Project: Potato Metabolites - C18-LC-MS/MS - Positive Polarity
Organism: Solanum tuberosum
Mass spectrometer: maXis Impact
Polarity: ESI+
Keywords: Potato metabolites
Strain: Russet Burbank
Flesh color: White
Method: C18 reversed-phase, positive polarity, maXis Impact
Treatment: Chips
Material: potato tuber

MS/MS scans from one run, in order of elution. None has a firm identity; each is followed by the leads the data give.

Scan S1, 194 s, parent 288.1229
202.0866 999 C12H12NO2+ (loss of C4H6O2)
288.1230 352 C16H18NO4+ precursor
203.0911 162
172.0766 146 C11H10NO+ (loss of C5H8O3)
184.0768 85 C12H10NO+ (loss of C4H8O3)
107.0493 64 C7H7O+ (loss of C9H11NO3)
173.0819 51
227.0864 38
87.0444 32
108.0445 32
Result: Ion C16H18NO4+, likely [M+H]+ of C16H17NO4; structure open.

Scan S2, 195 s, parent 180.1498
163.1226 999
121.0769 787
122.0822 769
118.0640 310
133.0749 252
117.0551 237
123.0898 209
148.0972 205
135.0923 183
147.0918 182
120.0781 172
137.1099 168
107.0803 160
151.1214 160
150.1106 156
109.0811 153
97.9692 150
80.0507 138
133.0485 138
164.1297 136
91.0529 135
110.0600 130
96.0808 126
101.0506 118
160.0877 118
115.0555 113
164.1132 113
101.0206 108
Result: Ion C10H18N3+, likely [M+H]+ of C10H17N3; structure open. Much of the strong signal is not assigned to this ion.

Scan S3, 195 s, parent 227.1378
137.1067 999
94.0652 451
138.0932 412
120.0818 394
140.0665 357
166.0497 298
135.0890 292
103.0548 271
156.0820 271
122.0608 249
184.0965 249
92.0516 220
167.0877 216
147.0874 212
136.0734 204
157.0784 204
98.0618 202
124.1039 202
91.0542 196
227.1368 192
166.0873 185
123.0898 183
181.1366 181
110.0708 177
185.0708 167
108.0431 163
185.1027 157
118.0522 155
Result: Neutral losses: C3H9NO2 to 136.0734. Low-mass fragments fit 137.1067 C8H13N2+, 122.0608 C7H8NO+, 94.0652 C6H8N+, 91.0542 C7H7+. Commonly read as 91.0542 (benzyl or tropylium), though other structures fit.

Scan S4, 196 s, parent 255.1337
148.1119 999 C10H14N+ (loss of C2H5NO4)
175.1215 300
133.0883 175 C9H11N+•
120.0807 155 C8H10N+ (loss of C4H9NO4)
237.1226 149 C12H17N2O3+ (loss of H2O)
192.1011 143 C11H14NO2+ (loss of CH5NO2)
151.0869 138 C8H11N2O+ (loss of C4H8O3)
146.0962 132 C10H12N+ (loss of C2H7NO4)
94.0660 126 C6H8N+ (loss of C6H11NO4)
149.1131 125
255.1327 119 C12H19N2O4+ precursor
132.0807 113 C9H10N+ (loss of C3H9NO4)
109.0754 106 C6H9N2+ (loss of C6H10O4)
158.0947 103
127.0384 96 C6H7O3+ (loss of C6H12N2O)
163.1214 85
108.0451 80 C6H6NO+ (loss of C6H13NO3)
147.0909 80
134.0934 77
143.0725 75
84.0821 72
176.1073 71 C11H14NO+ (loss of CH5NO3)
131.0842 64 C10H11+ (loss of C2H8N2O4)
173.1061 64 C11H13N2+ (loss of CH6O4)
159.0943 59
195.1123 56 C10H15N2O2+ (loss of C2H4O2)
118.0639 45 C8H8N+ (loss of C4H11NO4)
130.0879 45
Result: Ion C12H19N2O4+, likely [M+H]+ of C12H18N2O4; structure open.
Candidates for C12H18N2O4 [M+H]+, with the chance of each: pyrraline, NC(CCCCn1c(C=O)ccc1CO)C(=O)O 0.30; not listed 0.70

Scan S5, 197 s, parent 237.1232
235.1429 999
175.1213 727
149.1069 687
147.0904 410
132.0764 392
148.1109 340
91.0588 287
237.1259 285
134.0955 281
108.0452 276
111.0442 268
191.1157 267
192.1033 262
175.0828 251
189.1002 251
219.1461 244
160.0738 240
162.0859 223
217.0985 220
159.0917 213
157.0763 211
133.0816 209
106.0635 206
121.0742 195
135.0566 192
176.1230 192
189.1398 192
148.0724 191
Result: Ion formula probably C12H17N2O3+.

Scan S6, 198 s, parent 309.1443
309.1440 999 C15H21N2O5+ precursor
218.1016 373 C9H16NO5+ (loss of C6H5N)
217.0961 359 C12H13N2O2+ (loss of C3H8O3)
219.1111 284 C12H15N2O2+ (loss of C3H6O3)
147.0865 228
307.1323 220
135.0928 219
163.1230 213 C10H15N2+ (loss of C5H6O5)
163.0865 212 C9H11N2O+ (loss of C6H10O4)
191.0770 211
148.0861 210
307.1665 204
291.1310 197
248.1053 186 C14H16O4+•
178.0986 183 C11H14O2+•
216.1166 180
160.0889 175 C11H12O+•
189.0995 174
201.0999 166
174.1036 163 C12H14O+•
222.1147 157
221.1328 154
205.1026 153
162.0885 146
236.1162 145 C12H16N2O3+•
202.0959 141
232.1065 140
164.0712 137 C9H10NO2+ (loss of C6H11NO3)
Result: Ion formula probably C15H21N2O5+.

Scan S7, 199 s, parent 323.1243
111.0448 999 C6H7O2+
321.1467 432
136.0385 377 C7H6NO2+ (loss of C8H13NO4)
191.0804 377 C10H11N2O2+ (loss of C5H8O4)
245.0926 345 C13H13N2O3+ (loss of C2H6O3)
305.1154 342
163.0835 309
165.1009 282 C9H13N2O+ (loss of C6H6O5)
307.1260 278
305.1454 274
173.0699 270 C10H9N2O+ (loss of C5H10O5)
178.0527 264
237.0880 261 C11H13N2O4+ (loss of C4H6O2)
95.0517 257
87.0454 253
177.1025 253 C10H13N2O+ (loss of C5H6O5)
197.1285 248
232.1190 248
321.1752 245
202.0910 241
191.1206 233
208.0708 231
307.1651 224
94.0416 222 C6H6O+•
203.1181 218 C12H15N2O+ (loss of C3H4O5)
221.1243 216
175.0909 210
123.0549 209 C6H7N2O+
Result: Ion formula probably C15H19N2O6+. Another ion of the same compound would help confirm this.

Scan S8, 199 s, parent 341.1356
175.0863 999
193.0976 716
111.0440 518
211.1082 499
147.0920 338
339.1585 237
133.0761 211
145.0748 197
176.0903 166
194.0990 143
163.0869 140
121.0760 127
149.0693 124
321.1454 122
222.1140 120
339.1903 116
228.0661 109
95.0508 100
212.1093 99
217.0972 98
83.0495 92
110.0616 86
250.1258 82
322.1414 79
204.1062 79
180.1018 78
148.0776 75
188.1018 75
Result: Not annotated.

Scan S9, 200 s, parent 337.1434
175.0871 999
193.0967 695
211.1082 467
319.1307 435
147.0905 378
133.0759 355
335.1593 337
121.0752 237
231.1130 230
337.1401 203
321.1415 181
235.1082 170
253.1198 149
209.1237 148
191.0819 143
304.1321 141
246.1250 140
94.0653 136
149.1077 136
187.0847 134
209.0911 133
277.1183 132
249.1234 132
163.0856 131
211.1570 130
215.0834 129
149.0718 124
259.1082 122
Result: Low-mass fragments fit 133.0759 C8H9N2+, 94.0653 C6H8N+. Candidate ion formulas, none certain: C13H25N2O6S+, score 0.27.

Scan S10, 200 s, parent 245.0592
142.0321 999 C6H8NOS+ (loss of C3H5NO3)
114.0377 247 C5H8NS+ (loss of C4H5NO4)
108.0441 121 C6H6NO+ (loss of C3H7NO3S)
80.0503 105 C5H6N+ (loss of C4H7NO4S)
143.0349 78
96.0451 77 C5H6NO+ (loss of C4H7NO3S)
201.1003 60
124.0213 45 C6H6NS+ (loss of C3H7NO4)
115.0415 38
121.0632 37
107.0626 36
144.0284 35
Result: Ion C9H13N2O4S+, likely [M+H]+ of C9H12N2O4S; structure open.

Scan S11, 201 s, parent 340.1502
175.0864 999 C10H11N2O+ (loss of C5H11NO5)
193.0970 774 C10H13N2O2+ (loss of C5H9NO4)
211.1085 503 C10H15N2O3+ (loss of C5H7NO3)
340.1509 373 C15H22N3O6+ precursor
133.0753 355 C8H9N2+
147.0928 221
338.1756 208
163.0863 167 C9H11N2O+ (loss of C6H11NO5)
222.1097 150
235.1076 148 C12H15N2O3+ (loss of C3H7NO3)
209.1257 147
149.0662 143
145.0766 135 C9H9N2+ (loss of C6H13NO6)
148.0988 132 C9H12N2+•
322.1389 130 C15H20N3O5+ (loss of H2O)
160.0749 125 C10H10NO+ (loss of C5H12N2O5)
150.0910 118 C9H12NO+ (loss of C6H10N2O5)
263.1367 118
161.0761 117
162.0951 114
223.1159 110
106.0638 108 C7H8N+
191.0822 106 C10H11N2O2+ (loss of C5H11NO4)
176.0871 105
247.1111 105
281.1511 103 C14H21N2O4+ (loss of CHNO2)
121.0754 100 C7H9N2+
321.1477 99
Result: Ion C15H22N3O6+, likely [M+H]+ of C15H21N3O6; structure open.
Candidates for C15H21N3O6 [M+H]+, with the chance of each: NC(=O)CCC(NC(=O)c1ccc(CCC(O)CO)cn1)C(=O)O (in silico) 0.10; NC(CCC(=O)Nc1ccc(N(CCO)C(=O)CO)cc1)C(=O)O (in silico) 0.03; not listed 0.87

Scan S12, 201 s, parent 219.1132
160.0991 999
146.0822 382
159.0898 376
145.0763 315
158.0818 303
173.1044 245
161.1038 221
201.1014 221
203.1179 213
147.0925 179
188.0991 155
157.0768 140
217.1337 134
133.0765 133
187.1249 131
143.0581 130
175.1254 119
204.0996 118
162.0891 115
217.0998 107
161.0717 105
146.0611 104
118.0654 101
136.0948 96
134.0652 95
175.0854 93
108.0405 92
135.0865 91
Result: Ion formula probably C12H15N2O2+. Possibly formed in the source.

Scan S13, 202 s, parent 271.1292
271.1277 999 C12H19N2O5+ precursor
137.0718 790 C7H9N2O+ (loss of C5H10O4)
149.0695 760
123.0550 635 C6H7N2O+ (loss of C6H12O4)
179.0794 623
145.0744 551
191.0808 549 C10H11N2O2+ (loss of C2H8O3)
197.0910 535 C9H13N2O3+ (loss of C3H6O2)
161.0701 495 C9H9N2O+ (loss of C3H10O4)
140.0704 476 C7H10NO2+ (loss of C5H9NO3)
163.0879 429
177.1029 423 C10H13N2O+ (loss of C2H6O4)
147.0907 419
207.1157 412
209.0927 395 C10H13N2O3+ (loss of C2H6O2)
253.1176 390 C12H17N2O4+ (loss of H2O)
133.0771 372 C8H9N2+ (loss of C4H10O5)
203.1160 367
138.0532 363
150.0754 359
135.0892 313
193.0963 311 C10H13N2O2+ (loss of C2H6O3)
235.1075 297 C12H15N2O3+ (loss of 2 H2O)
139.0533 289 C11H7+ (loss of CH12N2O5)
147.0526 278
109.0753 274 C6H9N2+ (loss of C6H10O5)
95.0635 268
124.0603 266
Result: Ion C12H19N2O5+, likely [M+H]+ of C12H18N2O5; structure open.
Candidates for C12H18N2O5 [M+H]+, with the chance of each: 6-(phenylhydrazinylidene)hexane-1,2,3,4,5-pentol, OCC(O)C(O)C(O)C(O)C=NNc1ccccc1 0.13; OCC(O)C=Cc1cnc(CC(O)C(O)CO)cn1 0.03; not listed 0.84

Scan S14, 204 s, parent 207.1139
207.1142 999 C11H15N2O2+ precursor
179.1181 579 C10H15N2O+ (loss of CO)
161.1081 442 C10H13N2+ (loss of CH2O2)
133.0771 341 C8H9N2+ (loss of C3H6O2)
94.0655 290 C6H8N+ (loss of C5H7NO2)
160.1117 277
189.1143 265
146.0614 211
134.0847 178 C8H10N2+•
163.1234 143 C10H15N2+ (loss of CO2)
146.0950 138
147.0920 135
135.0919 121
108.0446 120 C6H6NO+ (loss of C5H9NO)
118.0632 108
180.1200 107
105.0703 91 C8H9+ (loss of C3H6N2O2)
132.0789 89
178.0862 84 C10H12NO2+ (loss of CH3N)
144.0801 76 C10H10N+ (loss of CH5NO2)
121.0777 75
160.0769 75
109.0777 69
148.0748 69 C9H10NO+ (loss of C2H5NO)
120.0775 67
130.0643 67 C9H8N+ (loss of C2H7NO2)
187.0851 65
111.0422 64
Result: Ion C11H15N2O2+, likely [M+H]+ of C11H14N2O2; structure open.

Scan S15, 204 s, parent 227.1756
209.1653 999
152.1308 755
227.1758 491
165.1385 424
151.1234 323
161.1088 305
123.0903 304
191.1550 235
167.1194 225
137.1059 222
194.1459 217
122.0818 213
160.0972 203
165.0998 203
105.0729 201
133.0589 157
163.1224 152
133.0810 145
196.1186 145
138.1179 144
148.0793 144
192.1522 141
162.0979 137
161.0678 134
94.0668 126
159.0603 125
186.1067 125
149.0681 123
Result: Ion formula probably C12H23N2O2+.

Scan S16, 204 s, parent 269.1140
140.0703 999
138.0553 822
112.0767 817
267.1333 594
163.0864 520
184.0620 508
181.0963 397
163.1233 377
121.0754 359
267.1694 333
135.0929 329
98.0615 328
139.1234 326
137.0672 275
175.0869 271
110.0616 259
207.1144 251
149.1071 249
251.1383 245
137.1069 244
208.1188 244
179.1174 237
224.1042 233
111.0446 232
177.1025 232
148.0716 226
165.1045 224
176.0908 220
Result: Neutral losses: C5H7NO3 to 140.0703. Low-mass fragments fit 149.1071 C9H13N2+, 139.1234 C8H15N2+, 137.1069 C8H13N2+, 112.0767 C6H10NO+, 111.0446 C6H7O2+. Candidate ion formulas, none certain: C12H17N2O5+, score 0.17.

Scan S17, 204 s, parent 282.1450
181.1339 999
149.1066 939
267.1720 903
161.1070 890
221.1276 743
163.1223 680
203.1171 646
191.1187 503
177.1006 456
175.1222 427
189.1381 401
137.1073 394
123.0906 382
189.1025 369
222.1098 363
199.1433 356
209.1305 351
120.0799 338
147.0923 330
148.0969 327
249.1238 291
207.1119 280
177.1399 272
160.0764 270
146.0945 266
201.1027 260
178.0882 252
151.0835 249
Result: Neutral losses: C2H5NO2 to 207.1119. Low-mass fragments fit 161.1070 C10H13N2+, 148.0969 C6H14NO3+, 137.1073 C8H13N2+.

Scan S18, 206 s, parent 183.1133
123.0919 999 C7H11N2+ (loss of C2H4O2)
121.0764 491 C7H9N2+ (loss of C2H6O2)
122.0830 466 C7H10N2+•
147.0927 315
150.1123 253
165.1034 241 C9H13N2O+ (loss of H2O)
108.0694 222
107.0613 214 C6H7N2+ (loss of C3H8O2)
94.0677 185
109.0745 184
106.0631 149
135.0917 146
136.0988 145 C8H12N2+•
112.1167 137
149.1131 135
137.1074 124 C8H13N2+ (loss of CH2O2)
108.0456 118
164.0714 110
125.1072 109 C7H13N2+ (loss of C2H2O2)
124.0922 102
170.1012 101
110.0854 95
155.0534 95
159.0954 95
154.0664 94
96.0698 92
119.0652 92
130.0668 89
Result: Ion C9H15N2O2+, likely [M+H]+ of C9H14N2O2; structure open.

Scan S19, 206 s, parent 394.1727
142.0496 999 C6H8NO3+
394.1721 449 C17H24N5O6+ precursor
114.0553 439 C5H8NO2+
170.0461 187
225.1330 165
122.0952 111 C8H12N+
377.1448 92 C17H21N4O6+ (loss of NH3)
177.1035 89 C10H13N2O+
392.1820 80
220.1097 71
378.1652 62
181.1453 62 C9H17N4+
377.1823 54
143.0517 48
191.0827 48 C10H11N2O2+
247.1169 44
136.0778 44
378.1433 43 C16H20N5O6+ (loss of CH4)
334.1435 41
233.1322 40
265.1231 40
164.1186 39
175.0993 38
221.0928 38
331.1471 38
193.1028 38
352.1619 38
190.1007 37
Result: Ion C17H24N5O6+, likely [M+H]+ of C17H23N5O6; structure open. Likely class: Carboxylic acids and derivatives.
